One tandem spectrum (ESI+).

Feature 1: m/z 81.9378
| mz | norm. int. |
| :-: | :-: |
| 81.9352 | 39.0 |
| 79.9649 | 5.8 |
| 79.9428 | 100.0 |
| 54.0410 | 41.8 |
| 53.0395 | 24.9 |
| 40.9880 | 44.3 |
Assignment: Likely inorganic or metal-containing ion. This scan alone may not settle the call. Confidence 0.78.

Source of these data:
Sample origin: Homo sapiens
Mass spectrometer: 6545 Q-TOF LC/MS
Sample: dose: 50 uL injection
Study: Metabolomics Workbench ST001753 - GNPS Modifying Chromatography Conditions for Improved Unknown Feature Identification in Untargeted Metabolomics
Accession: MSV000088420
